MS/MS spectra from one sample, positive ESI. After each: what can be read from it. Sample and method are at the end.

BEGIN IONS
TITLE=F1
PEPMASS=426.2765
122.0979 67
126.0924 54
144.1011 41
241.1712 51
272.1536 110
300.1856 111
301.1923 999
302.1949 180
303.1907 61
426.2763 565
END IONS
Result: Low-mass fragments fit 126.0924 C7H12NO+, 122.0979 C8H12N+. No confident formula. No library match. Retention time: 4.4 min.

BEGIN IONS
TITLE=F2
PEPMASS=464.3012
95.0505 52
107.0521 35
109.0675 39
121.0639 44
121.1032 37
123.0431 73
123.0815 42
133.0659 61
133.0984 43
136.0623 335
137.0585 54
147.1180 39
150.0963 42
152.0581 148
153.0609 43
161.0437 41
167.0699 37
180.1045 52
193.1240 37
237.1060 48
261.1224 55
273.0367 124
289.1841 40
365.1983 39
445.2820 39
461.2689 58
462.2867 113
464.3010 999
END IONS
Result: Low-mass fragments fit 147.1180 C11H15+, 123.0815 C8H11O+, 95.0505 C6H7O+. No confident formula. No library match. Retention time: 4.3 min.

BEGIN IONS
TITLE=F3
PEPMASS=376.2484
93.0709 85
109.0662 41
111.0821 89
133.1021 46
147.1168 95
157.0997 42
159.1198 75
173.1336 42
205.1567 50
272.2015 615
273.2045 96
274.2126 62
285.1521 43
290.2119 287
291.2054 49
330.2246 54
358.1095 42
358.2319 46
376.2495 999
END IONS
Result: Best ion formula, uncertain: C22H34NO4+. Retention time: 4.4 min.
Ranked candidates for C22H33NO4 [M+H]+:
CC12CCC(=O)NC1CC(C(=O)O)C1C2CCC2(C)C(OC3CC3)CCC12: 10%
CCOC(=O)COC1CCC2C3CC=C4NC(=O)CCC4(C)C3CCC12C: 4%
none of these: 86%

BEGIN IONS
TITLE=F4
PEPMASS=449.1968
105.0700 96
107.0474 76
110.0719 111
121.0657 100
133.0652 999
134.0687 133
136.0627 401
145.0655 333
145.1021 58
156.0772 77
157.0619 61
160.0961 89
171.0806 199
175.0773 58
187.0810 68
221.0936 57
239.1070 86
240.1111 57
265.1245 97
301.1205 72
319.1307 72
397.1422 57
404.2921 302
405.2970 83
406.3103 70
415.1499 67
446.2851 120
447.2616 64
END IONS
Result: C27H29O6+; most likely C27H28O6 as [M+H]+. No structure assigned. This scan alone may not settle the call. Retention time: 4.4 min.

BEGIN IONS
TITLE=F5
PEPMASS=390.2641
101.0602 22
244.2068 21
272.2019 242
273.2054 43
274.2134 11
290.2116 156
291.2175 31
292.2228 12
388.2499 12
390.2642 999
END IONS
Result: C23H36NO4+; most likely C23H35NO4 as [M+H]+. No structure assigned. Retention time: 4.5 min.

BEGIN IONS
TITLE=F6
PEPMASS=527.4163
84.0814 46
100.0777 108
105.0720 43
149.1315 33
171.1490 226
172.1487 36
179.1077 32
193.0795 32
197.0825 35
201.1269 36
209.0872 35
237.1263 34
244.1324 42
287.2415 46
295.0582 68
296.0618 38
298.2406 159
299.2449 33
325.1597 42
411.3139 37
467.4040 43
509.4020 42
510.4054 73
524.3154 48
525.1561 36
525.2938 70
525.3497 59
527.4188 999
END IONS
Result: Ion formula C28H55N4O5+; adduct and structure open. This scan alone may not settle the call. Retention time: 4.4 min.

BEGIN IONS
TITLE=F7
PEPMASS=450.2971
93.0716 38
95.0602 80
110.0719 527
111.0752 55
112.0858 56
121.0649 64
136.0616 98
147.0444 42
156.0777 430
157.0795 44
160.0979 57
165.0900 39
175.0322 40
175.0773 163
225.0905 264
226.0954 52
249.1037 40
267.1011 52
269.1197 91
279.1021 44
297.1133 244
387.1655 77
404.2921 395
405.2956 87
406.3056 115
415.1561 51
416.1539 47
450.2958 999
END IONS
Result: Losses from the precursor: CH2O2 to 404.2921. Best ion formula, uncertain: C24H40N3O5+. This scan alone may not settle the call. Retention time: 4.2 min.

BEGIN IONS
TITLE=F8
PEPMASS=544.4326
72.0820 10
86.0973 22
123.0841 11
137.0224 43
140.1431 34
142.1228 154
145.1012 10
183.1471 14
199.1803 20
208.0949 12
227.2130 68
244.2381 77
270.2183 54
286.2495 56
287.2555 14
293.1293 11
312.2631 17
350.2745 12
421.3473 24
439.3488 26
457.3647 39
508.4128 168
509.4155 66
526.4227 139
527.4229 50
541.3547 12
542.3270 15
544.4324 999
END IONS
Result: Losses from the precursor: H2O to 526.4227, 2 H2O to 508.4128. Low-mass fragments fit 140.1431 C9H18N+, 86.0973 C5H12N+, 72.0820 C4H10N+. No confident formula. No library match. Retention time: 4.3 min.

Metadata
Organism or sample type: Ceratotherium simum simum
Mass spectrometer: maXis
Study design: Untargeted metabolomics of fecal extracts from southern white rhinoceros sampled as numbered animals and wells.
Extract: methanol
Method: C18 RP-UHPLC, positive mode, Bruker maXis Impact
Material: feces
Data set: SD Zoo - TheWilds - Maxis
